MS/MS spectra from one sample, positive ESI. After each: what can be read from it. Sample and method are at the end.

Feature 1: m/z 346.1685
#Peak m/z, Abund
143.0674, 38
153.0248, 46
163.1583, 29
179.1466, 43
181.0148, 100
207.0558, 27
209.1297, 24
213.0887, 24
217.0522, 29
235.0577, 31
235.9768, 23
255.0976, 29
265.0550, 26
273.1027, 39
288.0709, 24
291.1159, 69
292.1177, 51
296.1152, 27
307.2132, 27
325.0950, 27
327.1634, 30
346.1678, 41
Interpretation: Ion formula probably C16H28NO5S+. A better scan would help confirm this. Much of the strong signal is not assigned to this ion. It comes off at 6.5 min.

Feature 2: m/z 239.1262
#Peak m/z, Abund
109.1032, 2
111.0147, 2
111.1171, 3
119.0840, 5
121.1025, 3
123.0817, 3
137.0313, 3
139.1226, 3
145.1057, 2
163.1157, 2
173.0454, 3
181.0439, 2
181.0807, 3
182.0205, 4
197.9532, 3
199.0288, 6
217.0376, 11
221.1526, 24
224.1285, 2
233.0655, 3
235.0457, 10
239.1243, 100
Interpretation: By mass alone: 111.1171 C8H15+. It comes off at 6.5 min.

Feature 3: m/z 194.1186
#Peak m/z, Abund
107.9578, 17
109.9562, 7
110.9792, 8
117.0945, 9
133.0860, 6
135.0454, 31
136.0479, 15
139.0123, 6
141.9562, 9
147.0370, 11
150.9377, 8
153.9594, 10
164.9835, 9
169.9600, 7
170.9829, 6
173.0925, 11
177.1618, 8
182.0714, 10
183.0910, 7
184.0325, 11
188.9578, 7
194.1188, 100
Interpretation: Mass differences fit C3H9N to 135.0454. It comes off at 6.5 min.

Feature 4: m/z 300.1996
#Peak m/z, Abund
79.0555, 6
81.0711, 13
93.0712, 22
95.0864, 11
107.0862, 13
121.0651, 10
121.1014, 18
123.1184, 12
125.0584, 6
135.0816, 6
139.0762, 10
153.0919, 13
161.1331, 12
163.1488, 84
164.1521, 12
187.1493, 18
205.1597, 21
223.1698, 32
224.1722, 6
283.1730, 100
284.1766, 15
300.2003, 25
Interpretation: Peaks explained: 223.1698 C14H23O2+, 205.1597 C14H21O+, 163.1488 C12H19+, 93.0712 C7H9+. Ion formula probably C16H30NO2S+. It comes off at 6.6 min.

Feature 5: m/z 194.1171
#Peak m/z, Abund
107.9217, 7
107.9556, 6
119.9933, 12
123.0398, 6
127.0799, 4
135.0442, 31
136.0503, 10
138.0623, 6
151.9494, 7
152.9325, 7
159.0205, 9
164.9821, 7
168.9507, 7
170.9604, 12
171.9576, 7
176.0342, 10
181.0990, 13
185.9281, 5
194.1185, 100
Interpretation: Mass differences fit C3H9N to 135.0442. Ion formula probably C11H16NO2+. It comes off at 6.6 min.

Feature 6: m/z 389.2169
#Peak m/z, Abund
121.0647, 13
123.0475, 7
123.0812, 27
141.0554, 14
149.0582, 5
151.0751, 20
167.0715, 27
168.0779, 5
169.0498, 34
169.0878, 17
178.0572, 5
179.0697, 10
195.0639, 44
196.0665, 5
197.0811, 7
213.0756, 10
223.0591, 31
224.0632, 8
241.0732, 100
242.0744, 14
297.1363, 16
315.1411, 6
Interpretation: Main product ions: 169.0498 C8H9O4+, 123.0812 C8H11O+. Ion C19H33O8+, likely [M+H]+ of C19H32O8; structure open. It comes off at 6.8 min.

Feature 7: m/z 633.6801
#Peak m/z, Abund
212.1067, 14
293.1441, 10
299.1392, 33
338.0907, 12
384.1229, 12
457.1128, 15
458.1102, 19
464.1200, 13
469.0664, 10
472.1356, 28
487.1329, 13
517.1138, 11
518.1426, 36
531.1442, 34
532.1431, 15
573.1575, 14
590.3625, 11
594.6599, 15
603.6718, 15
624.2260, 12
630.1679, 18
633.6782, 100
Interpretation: Mass differences fit CH2O to 603.6718. It comes off at 6.9 min.

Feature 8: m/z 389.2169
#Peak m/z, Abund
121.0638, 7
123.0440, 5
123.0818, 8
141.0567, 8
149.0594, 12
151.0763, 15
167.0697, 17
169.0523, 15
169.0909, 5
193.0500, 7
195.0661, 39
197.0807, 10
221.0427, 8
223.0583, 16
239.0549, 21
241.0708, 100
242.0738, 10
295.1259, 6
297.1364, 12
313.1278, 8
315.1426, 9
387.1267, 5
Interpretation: Ion formula probably C19H33O8+. A better scan would help confirm this. Much of the strong signal is not assigned to this ion. It comes off at 6.9 min.

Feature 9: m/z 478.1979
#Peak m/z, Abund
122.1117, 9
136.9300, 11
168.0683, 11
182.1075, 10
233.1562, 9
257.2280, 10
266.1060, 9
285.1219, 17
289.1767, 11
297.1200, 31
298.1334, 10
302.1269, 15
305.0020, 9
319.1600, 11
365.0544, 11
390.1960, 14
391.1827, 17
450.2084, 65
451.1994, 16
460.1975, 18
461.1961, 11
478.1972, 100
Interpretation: Ion formula probably C26H28N3O6+. A better scan would help confirm this. It comes off at 6.9 min.

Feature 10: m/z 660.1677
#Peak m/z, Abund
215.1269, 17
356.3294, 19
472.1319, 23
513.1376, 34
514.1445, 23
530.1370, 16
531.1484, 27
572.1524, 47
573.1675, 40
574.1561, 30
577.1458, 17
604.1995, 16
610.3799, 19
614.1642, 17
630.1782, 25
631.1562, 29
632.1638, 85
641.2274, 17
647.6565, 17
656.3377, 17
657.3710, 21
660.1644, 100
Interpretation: Mass differences fit CH2O2 to 614.1642. Formula candidates: C30H34N3O10S2+ (70% of fragment height). It comes off at 6.9 min.

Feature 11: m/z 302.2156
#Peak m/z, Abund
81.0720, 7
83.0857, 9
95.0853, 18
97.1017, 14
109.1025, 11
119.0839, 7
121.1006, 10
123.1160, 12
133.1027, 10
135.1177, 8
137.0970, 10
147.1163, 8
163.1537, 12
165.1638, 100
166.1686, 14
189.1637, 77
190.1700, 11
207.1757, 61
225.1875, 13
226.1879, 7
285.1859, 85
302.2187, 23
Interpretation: By mass alone: 97.1017 C7H13+, 83.0857 C6H11+. It comes off at 7.0 min.

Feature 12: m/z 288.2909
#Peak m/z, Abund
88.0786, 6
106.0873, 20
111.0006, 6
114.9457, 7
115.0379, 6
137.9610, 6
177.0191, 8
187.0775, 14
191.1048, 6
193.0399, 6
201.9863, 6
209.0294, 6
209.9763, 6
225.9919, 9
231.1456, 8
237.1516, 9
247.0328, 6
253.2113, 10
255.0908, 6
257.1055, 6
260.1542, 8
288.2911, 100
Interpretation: Ion formula probably C17H38NO2+. A better scan would help confirm this. It comes off at 7.0 min.

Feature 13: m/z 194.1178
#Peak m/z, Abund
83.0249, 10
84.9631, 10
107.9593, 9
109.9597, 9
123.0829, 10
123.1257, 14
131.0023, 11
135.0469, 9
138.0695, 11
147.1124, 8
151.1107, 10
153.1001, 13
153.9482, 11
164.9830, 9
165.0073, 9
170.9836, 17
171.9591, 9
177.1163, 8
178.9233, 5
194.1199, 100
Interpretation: Ion formula probably C11H16NO2+. A better scan would help confirm this. It comes off at 7.1 min.

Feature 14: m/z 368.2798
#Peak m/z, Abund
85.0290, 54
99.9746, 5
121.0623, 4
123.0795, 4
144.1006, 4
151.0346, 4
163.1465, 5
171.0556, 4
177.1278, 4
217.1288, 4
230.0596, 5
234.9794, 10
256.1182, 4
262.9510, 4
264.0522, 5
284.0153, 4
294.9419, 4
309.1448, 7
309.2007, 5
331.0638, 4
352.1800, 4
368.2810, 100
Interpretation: Fragments: 177.1278 C12H17O+, 85.0290 C4H5O2+. Ion formula probably C21H38NO4+. Class: Fatty Acyls. It comes off at 7.1 min.

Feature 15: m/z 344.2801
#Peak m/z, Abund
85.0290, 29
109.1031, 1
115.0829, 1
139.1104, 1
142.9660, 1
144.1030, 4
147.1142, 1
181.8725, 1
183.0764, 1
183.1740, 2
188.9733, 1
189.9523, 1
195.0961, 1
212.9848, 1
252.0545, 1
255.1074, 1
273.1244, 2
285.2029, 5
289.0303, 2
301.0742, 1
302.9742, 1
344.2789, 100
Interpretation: By mass alone: 144.1030 C7H14NO2+, 85.0290 C4H5O2+. Formula candidates: C19H38NO4+ (25% of fragment height). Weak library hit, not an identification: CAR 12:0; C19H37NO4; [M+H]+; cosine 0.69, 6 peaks. It comes off at 7.2 min.

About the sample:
Sample origin: Mus musculus
Instrument: maXis 4G
Preparation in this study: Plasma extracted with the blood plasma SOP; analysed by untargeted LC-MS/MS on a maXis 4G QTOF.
Group: germ-free mouse
Data set: Nobel twin study blood plasma
MassIVE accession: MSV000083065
